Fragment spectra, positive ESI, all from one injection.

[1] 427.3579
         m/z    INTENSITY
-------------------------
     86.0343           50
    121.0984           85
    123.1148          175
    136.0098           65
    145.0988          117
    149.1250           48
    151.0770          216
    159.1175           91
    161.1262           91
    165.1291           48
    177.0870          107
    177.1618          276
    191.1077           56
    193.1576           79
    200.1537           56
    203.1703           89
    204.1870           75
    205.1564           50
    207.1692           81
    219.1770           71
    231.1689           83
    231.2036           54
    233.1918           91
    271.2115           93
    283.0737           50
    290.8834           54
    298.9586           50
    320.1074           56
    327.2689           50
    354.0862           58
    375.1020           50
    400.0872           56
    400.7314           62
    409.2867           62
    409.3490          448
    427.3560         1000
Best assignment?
Mass differences fit H2O to 409.3490. The ion is C29H47O2+. Retention 487 s.

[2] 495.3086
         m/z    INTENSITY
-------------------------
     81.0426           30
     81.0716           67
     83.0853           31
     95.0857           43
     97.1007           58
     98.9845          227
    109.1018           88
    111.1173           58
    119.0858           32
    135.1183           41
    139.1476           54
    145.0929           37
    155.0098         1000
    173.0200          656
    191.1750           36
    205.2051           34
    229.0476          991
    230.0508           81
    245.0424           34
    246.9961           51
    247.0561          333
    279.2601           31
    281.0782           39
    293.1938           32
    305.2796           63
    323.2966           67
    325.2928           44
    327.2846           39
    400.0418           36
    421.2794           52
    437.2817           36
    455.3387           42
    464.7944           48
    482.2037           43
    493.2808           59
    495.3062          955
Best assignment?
Likely the lipid LPG O-18:2 (C24H47O8P, [M+H]+). Retention 487 s.

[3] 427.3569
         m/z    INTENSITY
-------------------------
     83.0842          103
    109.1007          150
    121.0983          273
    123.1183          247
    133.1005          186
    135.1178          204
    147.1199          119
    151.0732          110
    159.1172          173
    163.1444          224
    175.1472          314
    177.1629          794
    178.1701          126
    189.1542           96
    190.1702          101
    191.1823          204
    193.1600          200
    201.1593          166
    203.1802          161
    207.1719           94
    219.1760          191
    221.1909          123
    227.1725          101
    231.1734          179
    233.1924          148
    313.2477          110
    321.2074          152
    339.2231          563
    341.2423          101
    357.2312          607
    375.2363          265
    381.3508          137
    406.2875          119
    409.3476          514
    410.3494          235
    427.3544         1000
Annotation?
Mass differences fit H2O to 409.3476, CH2O2 to 381.3508. The ion is C29H47O2+. Retention 488 s.

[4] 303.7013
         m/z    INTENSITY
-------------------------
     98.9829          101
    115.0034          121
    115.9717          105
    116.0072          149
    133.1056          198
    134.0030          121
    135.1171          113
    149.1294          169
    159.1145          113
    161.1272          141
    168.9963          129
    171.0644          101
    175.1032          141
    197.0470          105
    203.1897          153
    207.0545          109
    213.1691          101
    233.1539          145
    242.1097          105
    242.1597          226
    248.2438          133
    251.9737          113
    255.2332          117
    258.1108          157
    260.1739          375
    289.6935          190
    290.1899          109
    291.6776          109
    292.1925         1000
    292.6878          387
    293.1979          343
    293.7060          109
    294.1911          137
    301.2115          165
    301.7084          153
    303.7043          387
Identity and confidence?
Unassigned. Retention 489 s.

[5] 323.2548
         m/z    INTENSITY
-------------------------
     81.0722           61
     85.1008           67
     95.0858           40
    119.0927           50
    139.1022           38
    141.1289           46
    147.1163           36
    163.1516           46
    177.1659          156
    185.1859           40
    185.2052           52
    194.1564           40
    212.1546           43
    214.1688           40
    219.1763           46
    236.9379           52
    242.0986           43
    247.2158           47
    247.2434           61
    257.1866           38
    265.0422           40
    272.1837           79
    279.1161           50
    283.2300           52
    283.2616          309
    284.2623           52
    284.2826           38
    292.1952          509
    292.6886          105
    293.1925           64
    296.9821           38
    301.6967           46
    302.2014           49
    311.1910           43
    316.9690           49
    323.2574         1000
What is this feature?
Best ion formula, uncertain: C18H36NaO3+. A better scan would help confirm this. Retention 489 s.

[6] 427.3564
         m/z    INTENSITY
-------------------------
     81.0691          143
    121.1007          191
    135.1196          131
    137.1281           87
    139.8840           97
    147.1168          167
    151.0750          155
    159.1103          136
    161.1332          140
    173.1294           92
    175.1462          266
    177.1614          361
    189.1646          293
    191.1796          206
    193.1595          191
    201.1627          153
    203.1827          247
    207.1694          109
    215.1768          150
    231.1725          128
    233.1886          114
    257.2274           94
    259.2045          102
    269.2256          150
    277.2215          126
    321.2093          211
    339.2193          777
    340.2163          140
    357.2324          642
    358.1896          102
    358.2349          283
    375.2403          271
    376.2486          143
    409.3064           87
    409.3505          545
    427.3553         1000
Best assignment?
Best ion formula, uncertain: C29H47O2+. Much of the strong signal is not assigned to this ion. Retention 490 s.

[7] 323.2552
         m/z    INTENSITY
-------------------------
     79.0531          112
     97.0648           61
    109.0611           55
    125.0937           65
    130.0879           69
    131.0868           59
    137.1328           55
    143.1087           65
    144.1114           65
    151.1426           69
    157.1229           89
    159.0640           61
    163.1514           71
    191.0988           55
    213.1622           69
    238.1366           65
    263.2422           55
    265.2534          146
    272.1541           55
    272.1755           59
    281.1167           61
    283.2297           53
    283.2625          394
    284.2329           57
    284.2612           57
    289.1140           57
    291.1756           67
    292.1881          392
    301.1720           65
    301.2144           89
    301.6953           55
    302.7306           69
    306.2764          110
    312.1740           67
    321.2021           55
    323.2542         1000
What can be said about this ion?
Best ion formula, uncertain: C18H36NaO3+. A better scan would help confirm this. Retention 491 s.

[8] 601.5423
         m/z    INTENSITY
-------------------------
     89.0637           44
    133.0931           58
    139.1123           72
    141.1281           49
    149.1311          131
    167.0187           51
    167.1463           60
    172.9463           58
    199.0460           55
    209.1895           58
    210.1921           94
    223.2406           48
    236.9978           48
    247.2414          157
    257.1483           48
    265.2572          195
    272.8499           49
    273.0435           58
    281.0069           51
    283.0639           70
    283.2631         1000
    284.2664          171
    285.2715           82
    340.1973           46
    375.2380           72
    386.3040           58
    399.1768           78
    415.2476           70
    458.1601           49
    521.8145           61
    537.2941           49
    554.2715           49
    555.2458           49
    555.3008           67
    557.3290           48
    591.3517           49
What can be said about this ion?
Best ion formula, uncertain: C36H73O6+. Retention 492 s.

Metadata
Organism: Mus musculus
MS platform: maXis
Material: cecum
Data set: CalTech murine model autism study
Keywords: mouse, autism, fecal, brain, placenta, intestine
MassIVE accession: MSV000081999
